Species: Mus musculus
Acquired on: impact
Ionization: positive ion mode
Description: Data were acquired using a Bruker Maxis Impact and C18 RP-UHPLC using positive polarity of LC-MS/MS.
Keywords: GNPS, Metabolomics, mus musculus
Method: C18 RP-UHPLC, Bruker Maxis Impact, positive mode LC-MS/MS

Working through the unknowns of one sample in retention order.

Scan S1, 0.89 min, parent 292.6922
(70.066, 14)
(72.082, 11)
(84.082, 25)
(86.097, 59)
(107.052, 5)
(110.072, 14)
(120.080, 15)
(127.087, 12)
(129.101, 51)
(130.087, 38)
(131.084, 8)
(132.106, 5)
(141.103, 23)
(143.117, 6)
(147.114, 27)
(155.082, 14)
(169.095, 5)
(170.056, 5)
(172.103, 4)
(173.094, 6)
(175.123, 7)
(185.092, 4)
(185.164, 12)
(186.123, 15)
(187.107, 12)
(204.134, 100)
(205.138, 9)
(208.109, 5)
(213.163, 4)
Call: Fragments with one fitting formula: 86.097 C5H12N+. Often a marker: 86.097 (leucine or isoleucine immonium); isomers are possible. Formula: undetermined. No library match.

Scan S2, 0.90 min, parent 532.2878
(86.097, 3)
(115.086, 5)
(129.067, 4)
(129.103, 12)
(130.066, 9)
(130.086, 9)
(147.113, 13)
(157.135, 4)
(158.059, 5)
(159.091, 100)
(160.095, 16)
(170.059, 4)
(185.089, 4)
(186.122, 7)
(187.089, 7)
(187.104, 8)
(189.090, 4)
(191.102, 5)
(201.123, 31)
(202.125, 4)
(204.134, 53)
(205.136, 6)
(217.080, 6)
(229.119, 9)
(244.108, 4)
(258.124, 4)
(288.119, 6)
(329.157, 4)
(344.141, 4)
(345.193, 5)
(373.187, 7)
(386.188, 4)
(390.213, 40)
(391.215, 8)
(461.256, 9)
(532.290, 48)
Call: [M+H]+ of C25H37N7O6; a weak lead is CC(N)C(=O)NC(C)C(=O)NC(Cc1c[nH]c2ccccc12)C(=O)NCC(=O)NC(CCCCN)C(=O)O or something close to it.
Annotated peaks: 115.086 C5H11N2O+; 130.066 C9H8N+; 130.086 C6H12NO2+; 147.113 C6H15N2O2+; 158.059 C10H8NO+; 159.091 C10H11N2+; 170.059 C11H8NO+; 191.102 C7H15N2O4+; 201.123 C9H17N2O3+; 204.134 C8H18N3O3+; 244.108 C13H14N3O2+; 288.119 C11H18N3O6+; 345.193 C18H25N4O3+; 373.187 C19H25N4O4+; 390.213 C19H28N5O4+; 532.290 C25H38N7O6+ (precursor)
Possible structures for C25H37N7O6 [M+H]+ (probability): CC(N)C(=O)NC(C)C(=O)NC(Cc1c[nH]c2ccccc12)C(=O)NCC(=O)NC(CCCCN)C(=O)O 67%; not listed 33%

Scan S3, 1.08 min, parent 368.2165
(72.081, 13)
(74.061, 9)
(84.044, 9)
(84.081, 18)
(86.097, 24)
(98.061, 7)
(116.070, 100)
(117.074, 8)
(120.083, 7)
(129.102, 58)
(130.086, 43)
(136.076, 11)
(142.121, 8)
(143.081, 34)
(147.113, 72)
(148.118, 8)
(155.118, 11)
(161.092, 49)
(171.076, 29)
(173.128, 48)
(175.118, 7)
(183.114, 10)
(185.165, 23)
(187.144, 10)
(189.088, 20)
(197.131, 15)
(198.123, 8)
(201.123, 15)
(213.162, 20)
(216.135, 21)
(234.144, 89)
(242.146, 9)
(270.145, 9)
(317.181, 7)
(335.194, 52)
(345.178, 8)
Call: Fragments with one fitting formula: 173.128 C8H17N2O2+, 161.092 C6H13N2O3+, 155.118 C8H15N2O+, 147.113 C6H15N2O2+, 143.081 C6H11N2O2+, 136.076 C8H10NO+, 116.070 C5H10NO2+, 84.081 C5H10N+, 84.044 C4H6NO+, 72.081 C4H10N+. Often a marker: 84.081 (lysine or pipecolate immonium); isomers are possible. Formula: undetermined. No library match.

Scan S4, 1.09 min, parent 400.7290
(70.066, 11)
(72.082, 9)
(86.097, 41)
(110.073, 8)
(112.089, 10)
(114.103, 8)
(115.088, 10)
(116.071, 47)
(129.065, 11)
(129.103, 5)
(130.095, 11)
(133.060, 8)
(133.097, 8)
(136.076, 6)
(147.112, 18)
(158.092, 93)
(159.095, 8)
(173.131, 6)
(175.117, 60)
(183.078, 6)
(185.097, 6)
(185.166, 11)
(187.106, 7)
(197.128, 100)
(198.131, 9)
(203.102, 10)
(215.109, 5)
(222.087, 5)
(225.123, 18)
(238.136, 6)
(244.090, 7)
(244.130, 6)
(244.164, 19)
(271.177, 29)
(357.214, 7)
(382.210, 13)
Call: Fragments with one fitting formula: 158.092 C6H12N3O2+, 136.076 C8H10NO+, 133.097 C5H13N2O2+, 116.071 C5H10NO2+, 86.097 C5H12N+, 70.066 C4H8N+. Often a marker: 86.097 (leucine or isoleucine immonium); isomers are possible. Formula: undetermined. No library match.

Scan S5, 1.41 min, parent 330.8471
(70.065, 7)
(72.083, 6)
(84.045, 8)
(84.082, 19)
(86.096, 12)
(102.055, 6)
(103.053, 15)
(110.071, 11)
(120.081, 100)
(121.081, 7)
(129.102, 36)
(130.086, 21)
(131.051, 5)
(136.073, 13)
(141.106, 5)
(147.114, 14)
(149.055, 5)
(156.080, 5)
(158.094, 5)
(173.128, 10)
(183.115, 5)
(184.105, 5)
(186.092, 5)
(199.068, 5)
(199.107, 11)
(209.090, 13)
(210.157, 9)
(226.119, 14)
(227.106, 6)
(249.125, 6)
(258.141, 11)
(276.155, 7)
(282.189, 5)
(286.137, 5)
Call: Fragments with one fitting formula: 130.086 C6H12NO2+, 110.071 C5H8N3+, 102.055 C4H8NO2+, 86.096 C5H12N+, 84.045 C4H6NO+, 70.065 C4H8N+. Formula: undetermined. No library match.

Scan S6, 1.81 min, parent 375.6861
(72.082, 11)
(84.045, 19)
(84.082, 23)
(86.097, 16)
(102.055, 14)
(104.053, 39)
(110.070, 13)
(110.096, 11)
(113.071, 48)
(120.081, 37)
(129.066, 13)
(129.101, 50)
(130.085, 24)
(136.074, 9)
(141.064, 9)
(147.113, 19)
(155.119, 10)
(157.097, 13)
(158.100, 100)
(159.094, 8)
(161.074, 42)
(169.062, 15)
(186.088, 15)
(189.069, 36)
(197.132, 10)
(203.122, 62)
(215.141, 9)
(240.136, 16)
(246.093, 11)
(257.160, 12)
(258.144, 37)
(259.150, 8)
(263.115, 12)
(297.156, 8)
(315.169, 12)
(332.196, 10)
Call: Fragments with one fitting formula: 147.113 C6H15N2O2+, 129.066 C5H9N2O2+, 113.071 C5H9N2O+, 102.055 C4H8NO2+. Formula: undetermined. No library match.

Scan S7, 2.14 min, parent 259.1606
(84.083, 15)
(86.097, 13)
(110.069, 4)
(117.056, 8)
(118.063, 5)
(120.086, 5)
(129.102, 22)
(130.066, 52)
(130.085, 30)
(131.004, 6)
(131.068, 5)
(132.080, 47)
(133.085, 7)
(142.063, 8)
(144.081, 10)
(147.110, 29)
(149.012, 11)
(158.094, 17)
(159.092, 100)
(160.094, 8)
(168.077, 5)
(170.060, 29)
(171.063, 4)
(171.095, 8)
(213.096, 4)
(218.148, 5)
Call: Fragments with one fitting formula: 86.097 C5H12N+. Formula: undetermined. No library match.

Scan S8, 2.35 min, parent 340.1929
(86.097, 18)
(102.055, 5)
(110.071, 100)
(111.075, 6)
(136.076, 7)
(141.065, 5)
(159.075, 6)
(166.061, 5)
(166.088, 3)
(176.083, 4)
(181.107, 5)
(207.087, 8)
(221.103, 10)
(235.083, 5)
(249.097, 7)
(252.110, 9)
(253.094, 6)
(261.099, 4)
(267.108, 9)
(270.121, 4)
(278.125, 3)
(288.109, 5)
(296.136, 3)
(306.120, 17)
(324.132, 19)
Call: Fragments with one fitting formula: 110.071 C5H8N3+, 86.097 C5H12N+. Often a marker: 110.071 (histidine immonium), 86.097 (leucine or isoleucine immonium); isomers are possible. Formula: undetermined. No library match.

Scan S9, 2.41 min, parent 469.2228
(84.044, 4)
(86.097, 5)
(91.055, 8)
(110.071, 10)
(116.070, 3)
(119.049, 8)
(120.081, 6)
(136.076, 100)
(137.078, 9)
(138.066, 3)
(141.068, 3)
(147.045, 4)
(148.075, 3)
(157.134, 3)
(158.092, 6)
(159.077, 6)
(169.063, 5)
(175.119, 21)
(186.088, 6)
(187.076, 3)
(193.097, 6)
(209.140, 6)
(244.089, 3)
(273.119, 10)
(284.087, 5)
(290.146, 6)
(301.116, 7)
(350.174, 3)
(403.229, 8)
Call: Fragments with one fitting formula: 159.077 C6H11N2O3+, 158.092 C6H12N3O2+, 136.076 C8H10NO+, 110.071 C5H8N3+. Often a marker: 136.076 (tyrosine immonium); isomers are possible. Formula: undetermined. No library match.

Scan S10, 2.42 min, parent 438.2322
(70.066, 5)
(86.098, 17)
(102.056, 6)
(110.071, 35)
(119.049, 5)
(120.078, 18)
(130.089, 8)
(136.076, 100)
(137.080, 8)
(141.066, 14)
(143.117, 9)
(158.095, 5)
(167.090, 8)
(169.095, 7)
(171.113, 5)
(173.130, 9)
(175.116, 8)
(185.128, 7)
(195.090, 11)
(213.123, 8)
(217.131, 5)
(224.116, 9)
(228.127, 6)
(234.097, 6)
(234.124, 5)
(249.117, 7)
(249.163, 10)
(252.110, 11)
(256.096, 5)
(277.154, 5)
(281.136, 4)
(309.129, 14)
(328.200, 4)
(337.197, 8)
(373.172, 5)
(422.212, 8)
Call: Fragments with one fitting formula: 141.066 C6H9N2O2+, 136.076 C8H10NO+, 110.071 C5H8N3+, 102.056 C4H8NO2+. Often a marker: 136.076 (tyrosine immonium), 110.071 (histidine immonium); isomers are possible. Formula: undetermined. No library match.

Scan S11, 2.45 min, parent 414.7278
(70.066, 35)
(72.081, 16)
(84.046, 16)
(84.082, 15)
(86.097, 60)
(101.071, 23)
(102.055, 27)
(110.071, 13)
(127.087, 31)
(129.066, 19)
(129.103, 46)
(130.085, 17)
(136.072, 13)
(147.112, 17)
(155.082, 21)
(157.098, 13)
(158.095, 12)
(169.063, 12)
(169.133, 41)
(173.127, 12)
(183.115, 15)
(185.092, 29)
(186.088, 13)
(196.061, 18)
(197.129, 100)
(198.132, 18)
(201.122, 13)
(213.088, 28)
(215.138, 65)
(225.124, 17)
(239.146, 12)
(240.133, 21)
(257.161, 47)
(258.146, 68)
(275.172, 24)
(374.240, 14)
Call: Fragments with one fitting formula: 129.066 C5H9N2O2+, 127.087 C6H11N2O+, 110.071 C5H8N3+, 102.055 C4H8NO2+, 101.071 C4H9N2O+, 86.097 C5H12N+, 72.081 C4H10N+. Often a marker: 86.097 (leucine or isoleucine immonium); isomers are possible. Formula: undetermined. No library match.

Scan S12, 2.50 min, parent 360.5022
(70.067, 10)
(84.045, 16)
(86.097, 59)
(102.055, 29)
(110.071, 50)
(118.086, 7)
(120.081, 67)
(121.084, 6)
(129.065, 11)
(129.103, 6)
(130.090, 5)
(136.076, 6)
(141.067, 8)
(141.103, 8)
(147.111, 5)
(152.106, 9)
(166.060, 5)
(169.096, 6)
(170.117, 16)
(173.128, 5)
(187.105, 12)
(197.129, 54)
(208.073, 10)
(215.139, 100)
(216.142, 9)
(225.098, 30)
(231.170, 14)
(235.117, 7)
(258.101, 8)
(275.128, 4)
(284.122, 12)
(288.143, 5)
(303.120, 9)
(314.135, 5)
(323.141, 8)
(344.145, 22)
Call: Fragments with one fitting formula: 129.065 C5H9N2O2+, 118.086 C5H12NO2+, 110.071 C5H8N3+, 102.055 C4H8NO2+. Often a marker: 110.071 (histidine immonium); isomers are possible. Formula: undetermined. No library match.

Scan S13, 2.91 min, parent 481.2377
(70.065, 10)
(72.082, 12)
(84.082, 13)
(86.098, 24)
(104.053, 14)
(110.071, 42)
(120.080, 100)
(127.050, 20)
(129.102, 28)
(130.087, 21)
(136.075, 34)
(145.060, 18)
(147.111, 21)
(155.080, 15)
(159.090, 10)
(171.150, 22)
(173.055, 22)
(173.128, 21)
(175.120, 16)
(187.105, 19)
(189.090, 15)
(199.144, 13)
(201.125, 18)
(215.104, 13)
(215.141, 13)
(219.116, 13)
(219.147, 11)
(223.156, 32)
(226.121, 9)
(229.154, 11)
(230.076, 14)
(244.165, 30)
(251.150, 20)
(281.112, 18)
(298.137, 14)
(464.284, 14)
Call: Fragments with one fitting formula: 171.150 C9H19N2O+, 145.060 C5H9N2O3+, 130.087 C6H12NO2+, 127.050 C5H7N2O2+, 110.071 C5H8N3+, 70.065 C4H8N+. Often a marker: 110.071 (histidine immonium); isomers are possible. Formula: undetermined. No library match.

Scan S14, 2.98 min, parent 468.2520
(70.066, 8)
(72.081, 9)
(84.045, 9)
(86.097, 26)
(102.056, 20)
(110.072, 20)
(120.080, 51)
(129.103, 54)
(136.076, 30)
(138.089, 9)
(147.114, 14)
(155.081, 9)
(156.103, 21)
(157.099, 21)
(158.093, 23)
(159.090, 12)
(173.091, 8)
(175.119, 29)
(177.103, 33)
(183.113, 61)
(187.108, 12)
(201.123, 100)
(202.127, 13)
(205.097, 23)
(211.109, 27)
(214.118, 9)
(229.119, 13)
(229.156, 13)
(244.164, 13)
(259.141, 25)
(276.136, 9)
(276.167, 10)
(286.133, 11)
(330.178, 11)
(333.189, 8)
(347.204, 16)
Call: Fragments with one fitting formula: 136.076 C8H10NO+, 86.097 C5H12N+, 84.045 C4H6NO+, 72.081 C4H10N+. Often a marker: 136.076 (tyrosine immonium), 86.097 (leucine or isoleucine immonium); isomers are possible. Formula: undetermined. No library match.

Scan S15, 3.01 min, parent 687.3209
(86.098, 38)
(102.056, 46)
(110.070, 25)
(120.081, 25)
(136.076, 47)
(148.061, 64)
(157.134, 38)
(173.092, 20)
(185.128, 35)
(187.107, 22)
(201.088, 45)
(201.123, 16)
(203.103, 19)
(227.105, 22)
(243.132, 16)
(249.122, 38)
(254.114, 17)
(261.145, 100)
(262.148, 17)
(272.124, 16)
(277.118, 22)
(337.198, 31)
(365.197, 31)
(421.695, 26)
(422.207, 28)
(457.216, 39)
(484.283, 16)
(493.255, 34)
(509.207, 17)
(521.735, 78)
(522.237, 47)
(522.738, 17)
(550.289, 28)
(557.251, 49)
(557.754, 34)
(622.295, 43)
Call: Fragments with one fitting formula: 173.092 C7H13N2O3+, 157.134 C8H17N2O+, 136.076 C8H10NO+. Often a marker: 136.076 (tyrosine immonium); isomers are possible. Formula: undetermined. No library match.

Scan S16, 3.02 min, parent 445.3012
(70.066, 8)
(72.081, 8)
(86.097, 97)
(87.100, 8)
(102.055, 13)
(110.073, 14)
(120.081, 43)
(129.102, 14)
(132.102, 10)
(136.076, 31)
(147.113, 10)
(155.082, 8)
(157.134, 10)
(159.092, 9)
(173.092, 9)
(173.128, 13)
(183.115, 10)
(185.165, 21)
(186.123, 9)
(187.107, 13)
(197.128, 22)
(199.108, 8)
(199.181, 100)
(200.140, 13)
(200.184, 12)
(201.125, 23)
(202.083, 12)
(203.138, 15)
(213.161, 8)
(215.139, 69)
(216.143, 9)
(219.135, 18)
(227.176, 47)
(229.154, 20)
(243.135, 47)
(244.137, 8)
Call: Likely formula C21H40N4O6 ([M+H]+, ion C21H41N4O6+). A better scan would help confirm this.
Annotated peaks: 70.066 C4H8N+; 72.081 C4H10N+; 86.097 C5H12N+; 102.055 C4H8NO2+; 132.102 C6H14NO2+; 136.076 C8H10NO+; 147.113 C6H15N2O2+; 155.082 C7H11N2O2+; 157.134 C8H17N2O+; 159.092 C10H11N2+; 173.092 C7H13N2O3+; 173.128 C8H17N2O2+; 185.165 C10H21N2O+; 186.123 C8H16N3O2+; 187.107 C8H15N2O3+; 197.128 C10H17N2O2+; 199.108 C9H15N2O3+; 199.181 C11H23N2O+; 200.140 C9H18N3O2+; 201.125 C12H15N3+•; 202.083 C7H12N3O4+; 213.161 C11H21N2O2+; 215.139 C10H19N2O3+; 219.135 C9H19N2O4+; 227.176 C12H23N2O2+; 229.154 C11H21N2O3+; 243.135 C11H19N2O4+
